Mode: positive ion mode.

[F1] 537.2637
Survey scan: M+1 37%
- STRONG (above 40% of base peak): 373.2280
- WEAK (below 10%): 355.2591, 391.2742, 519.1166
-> Candidate ion formulas, none certain: C27H41N2O7S+ 0.09. Eluted at 3945 s. Collision energy 35.

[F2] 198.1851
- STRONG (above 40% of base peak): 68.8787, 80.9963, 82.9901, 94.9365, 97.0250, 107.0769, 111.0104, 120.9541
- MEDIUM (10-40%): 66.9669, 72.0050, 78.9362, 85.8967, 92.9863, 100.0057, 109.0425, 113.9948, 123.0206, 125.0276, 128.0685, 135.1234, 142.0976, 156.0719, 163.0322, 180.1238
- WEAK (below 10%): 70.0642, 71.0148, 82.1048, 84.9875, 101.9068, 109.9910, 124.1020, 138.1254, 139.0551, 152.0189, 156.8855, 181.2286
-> Tentative composition C12H24NO+. Some main peaks are unassigned, so the spectrum may be mixed. Eluted at 3946 s. Collision energy 35.

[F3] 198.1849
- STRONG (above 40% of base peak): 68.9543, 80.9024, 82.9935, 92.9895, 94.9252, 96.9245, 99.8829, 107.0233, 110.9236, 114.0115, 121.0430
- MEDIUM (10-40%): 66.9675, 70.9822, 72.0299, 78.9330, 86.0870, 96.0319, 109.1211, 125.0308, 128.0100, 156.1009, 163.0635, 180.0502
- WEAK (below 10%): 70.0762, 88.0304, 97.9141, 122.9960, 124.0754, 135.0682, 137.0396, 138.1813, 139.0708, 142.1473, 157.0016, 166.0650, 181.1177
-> Tentative composition C12H24NO+. Some main peaks are unassigned, so the spectrum may be mixed. Eluted at 3979 s. Collision energy 35.

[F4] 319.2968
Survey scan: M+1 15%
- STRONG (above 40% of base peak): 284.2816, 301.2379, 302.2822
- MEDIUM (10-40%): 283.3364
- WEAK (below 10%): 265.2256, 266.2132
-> Tentative composition C20H40NaO+. Some main peaks are unassigned, so the spectrum may be mixed. Eluted at 3982 s. Collision energy 35.

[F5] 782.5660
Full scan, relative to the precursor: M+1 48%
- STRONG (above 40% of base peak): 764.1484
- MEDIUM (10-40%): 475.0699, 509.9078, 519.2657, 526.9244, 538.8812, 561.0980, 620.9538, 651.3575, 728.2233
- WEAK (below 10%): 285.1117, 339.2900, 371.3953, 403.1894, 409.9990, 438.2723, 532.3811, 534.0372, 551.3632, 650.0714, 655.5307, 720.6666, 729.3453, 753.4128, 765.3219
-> Tentative composition C44H81NO8P+. This scan alone may not settle the call. Some main peaks are unassigned, so the spectrum may be mixed. Eluted at 3990 s. Collision energy 35.

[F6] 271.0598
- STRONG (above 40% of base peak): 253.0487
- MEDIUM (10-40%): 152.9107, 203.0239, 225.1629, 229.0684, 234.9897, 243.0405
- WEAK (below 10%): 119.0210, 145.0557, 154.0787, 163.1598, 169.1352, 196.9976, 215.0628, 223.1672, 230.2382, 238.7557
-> Tentative composition C15H11O5+. Eluted at 3991 s. Collision energy 35.

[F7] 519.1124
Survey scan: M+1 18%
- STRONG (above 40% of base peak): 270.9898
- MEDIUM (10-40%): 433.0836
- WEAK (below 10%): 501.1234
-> Candidate ion formulas, none certain: C18H24N4O12P+ 0.09. Eluted at 3994 s. Collision energy 35.

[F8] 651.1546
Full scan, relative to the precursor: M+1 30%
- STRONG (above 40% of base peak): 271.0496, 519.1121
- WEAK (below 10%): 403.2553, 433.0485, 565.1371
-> Candidate ion formulas, none certain: C21H37N2O17P2+ 0.12. Losses from the precursor: C5H8O4 to 519.1121. Eluted at 4003 s. Collision energy 35.

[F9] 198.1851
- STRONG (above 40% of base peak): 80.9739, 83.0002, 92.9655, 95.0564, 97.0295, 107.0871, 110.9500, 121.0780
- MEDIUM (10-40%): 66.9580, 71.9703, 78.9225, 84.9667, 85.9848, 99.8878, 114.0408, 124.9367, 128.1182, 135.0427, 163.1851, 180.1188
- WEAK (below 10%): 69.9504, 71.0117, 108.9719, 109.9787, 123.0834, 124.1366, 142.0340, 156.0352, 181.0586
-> Tentative composition C12H24NO+. Some main peaks are unassigned, so the spectrum may be mixed. Eluted at 4015 s. Collision energy 35.

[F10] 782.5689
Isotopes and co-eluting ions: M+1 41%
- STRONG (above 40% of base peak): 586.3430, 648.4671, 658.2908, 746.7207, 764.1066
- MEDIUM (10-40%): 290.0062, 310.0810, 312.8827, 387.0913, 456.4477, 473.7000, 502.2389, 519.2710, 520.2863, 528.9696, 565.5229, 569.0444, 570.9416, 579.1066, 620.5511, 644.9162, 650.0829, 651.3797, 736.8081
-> Tentative composition C44H81NO8P+. Some main peaks are unassigned, so the spectrum may be mixed. Eluted at 4025 s. Collision energy 35.

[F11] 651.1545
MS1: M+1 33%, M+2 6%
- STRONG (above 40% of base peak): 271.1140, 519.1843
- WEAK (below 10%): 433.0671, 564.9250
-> The ion is C29H31O17+. This scan alone may not settle the call. Eluted at 4036 s. Collision energy 35.

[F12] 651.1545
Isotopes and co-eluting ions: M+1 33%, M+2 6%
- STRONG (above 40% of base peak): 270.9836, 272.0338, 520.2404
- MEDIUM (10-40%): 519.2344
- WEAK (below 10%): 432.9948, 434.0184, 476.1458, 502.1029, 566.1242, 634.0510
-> The ion is C29H31O17+. This scan alone may not settle the call. Some main peaks are unassigned, so the spectrum may be mixed. Eluted at 4037 s. Collision energy 35.

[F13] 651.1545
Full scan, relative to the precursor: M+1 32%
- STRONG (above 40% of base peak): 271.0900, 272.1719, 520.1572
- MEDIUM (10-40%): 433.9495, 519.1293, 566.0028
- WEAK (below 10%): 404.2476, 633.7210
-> The ion is C29H31O17+. This scan alone may not settle the call. Some main peaks are unassigned, so the spectrum may be mixed. Eluted at 4038 s. Collision energy 35.

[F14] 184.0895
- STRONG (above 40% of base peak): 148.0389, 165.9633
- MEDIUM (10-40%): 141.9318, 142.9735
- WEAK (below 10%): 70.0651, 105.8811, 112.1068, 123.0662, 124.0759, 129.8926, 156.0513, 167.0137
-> No confident match or formula. Eluted at 4042 s. Collision energy 35.

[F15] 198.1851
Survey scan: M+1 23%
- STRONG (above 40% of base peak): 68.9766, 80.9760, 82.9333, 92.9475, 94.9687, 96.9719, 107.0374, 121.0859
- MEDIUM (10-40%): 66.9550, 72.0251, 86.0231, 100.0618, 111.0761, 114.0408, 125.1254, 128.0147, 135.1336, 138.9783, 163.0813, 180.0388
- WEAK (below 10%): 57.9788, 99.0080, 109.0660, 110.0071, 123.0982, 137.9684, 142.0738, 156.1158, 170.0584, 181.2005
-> Tentative composition C12H24NO+. Some main peaks are unassigned, so the spectrum may be mixed. Eluted at 4056 s. Collision energy 35.

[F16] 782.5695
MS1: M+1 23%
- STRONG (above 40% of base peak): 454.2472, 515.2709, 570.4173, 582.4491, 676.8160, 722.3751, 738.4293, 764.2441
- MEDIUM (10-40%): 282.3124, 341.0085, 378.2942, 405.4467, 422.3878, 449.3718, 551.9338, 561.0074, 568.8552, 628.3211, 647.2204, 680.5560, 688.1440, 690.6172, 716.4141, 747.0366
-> Peaks explained: 582.4491 C30H65NO7P+, 405.4467 C29H57+. A weak lead: PC 36:4, C44H80NO8P, [M+H]+. Some main peaks are unassigned, so the spectrum may be mixed. Eluted at 4061 s. Collision energy 35.

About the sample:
Listed for the study as a whole: Petroselinum crispum, blank sample
Acquired on: LTQ-FT (Thermo Fisher Scientific)
Run details: tissue: shoot; treatment: greenhouse grown, 15N labeled; cultivar: Paramount
Title: LC-MS analysis of parsley
